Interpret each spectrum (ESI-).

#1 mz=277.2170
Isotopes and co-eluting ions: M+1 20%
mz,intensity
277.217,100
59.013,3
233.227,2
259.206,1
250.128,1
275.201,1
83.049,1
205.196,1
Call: Neutral losses: CO2 to 233.227. Fragments: 259.206 C18H27O-, 233.227 C17H29-, 59.013 C2H3O2-. Tentatively the lipid FA 18:3 (C18H30O2, [M-H]-). Retention 0.5 min. Energy setting: 30.

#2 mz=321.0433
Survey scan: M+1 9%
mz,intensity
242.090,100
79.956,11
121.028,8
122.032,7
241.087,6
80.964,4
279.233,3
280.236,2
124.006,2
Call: C15H13O6S-; most likely C15H14O6S as [M-H]-. No structure assigned. Much of the strong signal is not assigned to this ion. Retention 0.5 min. Energy setting: 30.

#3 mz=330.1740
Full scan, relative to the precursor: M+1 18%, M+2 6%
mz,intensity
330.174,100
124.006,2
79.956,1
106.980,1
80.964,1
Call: Assigned ions: 124.006 C2H6NO3S-, 106.980 C2H3O3S-, 80.964 HO3S-. Tentatively the lipid FA 14:2 amide of taurine (C16H29NO4S, [M-H]-). Retention 0.6 min. Energy setting: 30.

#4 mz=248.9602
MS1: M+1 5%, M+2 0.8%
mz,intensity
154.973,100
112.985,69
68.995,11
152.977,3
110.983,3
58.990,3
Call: Likely inorganic or metal-containing ion. Retention 0.6 min. Energy setting: 30.

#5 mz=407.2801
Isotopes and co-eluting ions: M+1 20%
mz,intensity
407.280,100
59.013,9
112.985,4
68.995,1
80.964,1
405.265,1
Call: Best ion formula, uncertain: C24H39O5-. This scan alone may not settle the call. Retention 0.6 min. Energy setting: 30.

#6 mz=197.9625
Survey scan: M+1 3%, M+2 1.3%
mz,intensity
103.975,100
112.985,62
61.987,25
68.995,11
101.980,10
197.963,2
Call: Likely inorganic or metal-containing ion. Retention 0.6 min. Energy setting: 30.

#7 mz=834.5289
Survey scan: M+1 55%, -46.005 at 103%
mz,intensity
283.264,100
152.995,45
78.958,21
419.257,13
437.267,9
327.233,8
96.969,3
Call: The ion is C46H77NO10P-. Retention 0.6 min. Energy setting: 30.

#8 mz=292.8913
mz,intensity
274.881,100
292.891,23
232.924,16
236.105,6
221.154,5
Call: Likely inorganic or metal-containing ion. Retention 0.8 min. Energy setting: 30.

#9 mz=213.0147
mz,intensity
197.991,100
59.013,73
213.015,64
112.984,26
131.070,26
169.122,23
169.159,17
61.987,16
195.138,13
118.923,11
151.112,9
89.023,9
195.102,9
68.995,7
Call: Best ion formula, uncertain: C7H5N2O6-. This spectrum alone may not be enough to confirm it. The spectrum may be mixed. Retention 0.8 min. Energy setting: 30.

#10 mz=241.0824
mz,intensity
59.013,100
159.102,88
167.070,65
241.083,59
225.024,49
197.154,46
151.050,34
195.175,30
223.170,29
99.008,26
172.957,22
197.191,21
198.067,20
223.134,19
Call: Main product ions: 167.070 C9H11O3-, 151.050 C7H7N2O2-, 99.008 C4H3O3-, 59.013 C2H3O2-. [M-H]- of C10H14N2O5; best candidate, uncertain: Thymidine, Cc1cn(C2CC(O)C(CO)O2)c(=O)[nH]c1=O. The spectrum may be mixed. Retention 0.8 min. Energy setting: 30.

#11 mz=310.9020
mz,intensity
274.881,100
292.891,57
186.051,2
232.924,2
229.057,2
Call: Likely inorganic or metal-containing ion. Retention 0.8 min. Energy setting: 30.

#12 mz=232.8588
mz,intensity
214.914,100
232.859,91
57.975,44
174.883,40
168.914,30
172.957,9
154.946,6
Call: Likely inorganic or metal-containing ion. The spectrum may be mixed. Retention 0.8 min. Energy setting: 30.

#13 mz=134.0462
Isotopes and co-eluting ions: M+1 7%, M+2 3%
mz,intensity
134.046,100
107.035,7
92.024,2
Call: Neutral losses: HCN to 107.035. The ion is C4H8NO4-. May be an in-source fragment. Retention 0.8 min. Energy setting: 30.

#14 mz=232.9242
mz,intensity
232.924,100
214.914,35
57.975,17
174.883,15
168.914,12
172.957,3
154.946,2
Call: Likely inorganic or metal-containing ion. This scan alone may not settle the call. Retention 0.9 min. Energy setting: 30.

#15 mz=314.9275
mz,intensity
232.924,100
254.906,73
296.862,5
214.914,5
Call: Likely inorganic or metal-containing ion. Retention 0.9 min. Energy setting: 30.

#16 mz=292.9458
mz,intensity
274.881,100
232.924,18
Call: Likely inorganic or metal-containing ion. This scan alone may not settle the call. The spectrum may be mixed. Retention 0.9 min. Energy setting: 30.

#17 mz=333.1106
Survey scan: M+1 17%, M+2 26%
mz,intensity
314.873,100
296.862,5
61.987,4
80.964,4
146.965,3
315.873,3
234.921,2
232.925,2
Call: The ion is C15H22ClO6-. This ion alone may not settle the call. Retention 1.0 min. Energy setting: 30.

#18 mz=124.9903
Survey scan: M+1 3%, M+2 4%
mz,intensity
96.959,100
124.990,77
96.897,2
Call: Neutral losses: C2H4 to 96.959. C2H5O4S-; most likely C2H6O4S as [M-H]-. No structure assigned. Retention 1.0 min. Energy setting: 30.
Possible structures for C2H6O4S [M-H]- (probability): Isethionic acid, O=S(=O)(O)CCO, p=48% | Ethyl sulfate, CCOS(=O)(=O)O, p=18% | not listed, p=34%

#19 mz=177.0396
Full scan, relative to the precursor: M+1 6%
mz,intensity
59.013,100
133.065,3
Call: Best ion formula, uncertain: C6H9O6-. Retention 1.0 min. Energy setting: 30.

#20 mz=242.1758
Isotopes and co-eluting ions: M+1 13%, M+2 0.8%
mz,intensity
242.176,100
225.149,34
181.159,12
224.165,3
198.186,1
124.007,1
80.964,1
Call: Best ion formula, uncertain: C13H24NO3-. This spectrum alone may not be enough to confirm it. Retention 1.0 min. Energy setting: 30.

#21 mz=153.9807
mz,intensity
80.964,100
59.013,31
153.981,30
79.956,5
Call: Fragments: 80.964 HO3S-, 59.013 C2H3O2-. C2H4NO5S-; most likely C2H5NO5S as [M-H]-. No structure assigned. Retention 1.1 min. Energy setting: 30.
Possible structures for C2H5NO5S [M-H]- (probability): [(Z)-2-hydroxyethenyl] N-hydroxysulfamate, O=S(=O)(NO)OC=CO, p=9% | 2-amino-2-sulfoacetic acid, NC(C(=O)O)S(=O)(=O)O, p=7% | 3-(aminomethyl)dioxirane-3-sulfonic acid, NCC1(S(=O)(=O)O)OO1, p=7% | (2-amino-2-oxoethyl) hydrogen sulfate, NC(=O)COS(=O)(=O)O, p=6% | 2-amino-1-hydroxy-2-oxoethanesulfonic acid, NC(=O)C(O)S(=O)(=O)O, p=4% | not listed, p=67%

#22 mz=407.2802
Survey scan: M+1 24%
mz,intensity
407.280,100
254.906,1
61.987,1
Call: Best ion formula, uncertain: C24H39O5-. This scan alone may not settle the call. Retention 1.1 min. Energy setting: 30.

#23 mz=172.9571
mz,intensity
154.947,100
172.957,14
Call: Likely inorganic or metal-containing ion. Retention 1.2 min. Energy setting: 30.

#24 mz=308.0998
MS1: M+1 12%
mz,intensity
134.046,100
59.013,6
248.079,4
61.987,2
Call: C12H14N5O5-; most likely C12H15N5O5 as [M-H]-. No structure assigned. Class: Purine nucleosides. Retention 1.2 min. Energy setting: 30.
Possible structures for C12H15N5O5 [M-H]- (probability): CC(=O)OCC1OC(n2cnc3c(N)ncnc32)C(O)C1O, p=37% | CC(=O)OC1C(CO)OC(n2cnc3c(N)ncnc32)C1O, p=7% | CC(=O)OC1C(O)C(CO)OC1n1cnc2c(N)ncnc21, p=5% | not listed, p=51%

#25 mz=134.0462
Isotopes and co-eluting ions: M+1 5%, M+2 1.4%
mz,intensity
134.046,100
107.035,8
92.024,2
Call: Likely inorganic or metal-containing ion. This scan alone may not settle the call. Retention 1.2 min. Energy setting: 30.

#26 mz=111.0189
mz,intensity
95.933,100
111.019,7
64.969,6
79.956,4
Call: Likely inorganic or metal-containing ion. The spectrum may be mixed. Retention 1.3 min. Energy setting: 30.

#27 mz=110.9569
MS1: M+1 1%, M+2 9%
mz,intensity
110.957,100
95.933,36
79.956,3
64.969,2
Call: Likely inorganic or metal-containing ion. This scan alone may not settle the call. Retention 1.3 min. Energy setting: 30.

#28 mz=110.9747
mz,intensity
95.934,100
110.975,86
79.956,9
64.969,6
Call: Likely inorganic or metal-containing ion. The spectrum may be mixed. Retention 1.3 min. Energy setting: 30.

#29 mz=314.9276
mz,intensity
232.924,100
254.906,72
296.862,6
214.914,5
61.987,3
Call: Likely inorganic or metal-containing ion. Retention 1.3 min. Energy setting: 30.

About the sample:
Organism: Mus musculus
Acquired on: Thermo Q Exactive HF-X Orbitrap
Preparation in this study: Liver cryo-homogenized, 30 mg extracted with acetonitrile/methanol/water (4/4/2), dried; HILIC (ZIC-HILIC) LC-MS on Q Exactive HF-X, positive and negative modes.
Treatment: fasting 18 h
Material: Liver
Genotype: hepatic Pptc7 knockout
Method: HILIC negative mode
Extract: acetonitrile/methanol/water 4/4/2
Study: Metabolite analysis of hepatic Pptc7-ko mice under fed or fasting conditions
